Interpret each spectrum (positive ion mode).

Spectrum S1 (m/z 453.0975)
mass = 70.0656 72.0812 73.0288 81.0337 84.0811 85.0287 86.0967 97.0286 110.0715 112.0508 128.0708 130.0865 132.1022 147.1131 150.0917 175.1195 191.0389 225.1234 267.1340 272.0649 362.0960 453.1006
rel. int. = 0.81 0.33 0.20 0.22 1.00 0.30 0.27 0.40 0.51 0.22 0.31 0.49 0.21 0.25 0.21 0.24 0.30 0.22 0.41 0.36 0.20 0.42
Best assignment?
By mass alone: 86.0967 C5H12N+, 85.0287 C4H5O2+, 84.0811 C5H10N+, 73.0288 C3H5O2+, 72.0812 C4H10N+, 70.0656 C4H8N+. Possible markers: 86.0967 (leucine or isoleucine immonium), 84.0811 (lysine or pipecolate immonium), 70.0656 (proline immonium). It comes off at 18 s.

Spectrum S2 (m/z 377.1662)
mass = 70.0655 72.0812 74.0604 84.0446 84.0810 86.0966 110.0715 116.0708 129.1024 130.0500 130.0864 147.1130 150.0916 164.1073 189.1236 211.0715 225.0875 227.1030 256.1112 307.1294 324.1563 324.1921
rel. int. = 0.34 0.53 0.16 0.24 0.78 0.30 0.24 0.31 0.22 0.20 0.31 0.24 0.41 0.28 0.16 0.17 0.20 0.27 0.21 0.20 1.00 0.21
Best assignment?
By mass alone: 130.0500 C5H8NO3+, 116.0708 C5H10NO2+, 86.0966 C5H12N+, 84.0810 C5H10N+, 84.0446 C4H6NO+, 74.0604 C3H8NO+, 72.0812 C4H10N+, 70.0655 C4H8N+. Possible markers: 86.0966 (leucine or isoleucine immonium), 84.0810 (lysine or pipecolate immonium), 84.0446 (glutamate or glutamine fragment). It comes off at 21 s.

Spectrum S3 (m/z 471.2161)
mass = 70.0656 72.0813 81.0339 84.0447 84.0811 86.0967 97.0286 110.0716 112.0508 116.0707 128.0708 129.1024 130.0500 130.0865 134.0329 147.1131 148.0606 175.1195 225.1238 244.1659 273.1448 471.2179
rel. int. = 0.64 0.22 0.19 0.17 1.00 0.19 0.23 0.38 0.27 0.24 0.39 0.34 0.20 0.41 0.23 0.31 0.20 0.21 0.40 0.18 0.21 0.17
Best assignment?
By mass alone: 130.0500 C5H8NO3+, 116.0707 C5H10NO2+, 86.0967 C5H12N+, 84.0811 C5H10N+, 84.0447 C4H6NO+, 81.0339 C5H5O+, 72.0813 C4H10N+, 70.0656 C4H8N+. Possible markers: 86.0967 (leucine or isoleucine immonium), 84.0811 (lysine or pipecolate immonium), 84.0447 (glutamate or glutamine fragment). It comes off at 16 s.

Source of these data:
Organism: Mus musculus
Instrument: QExactive
Sample: strain: DBA/2J; material: feces; time: 1 week
Dataset: Mouse Paroxetine administration
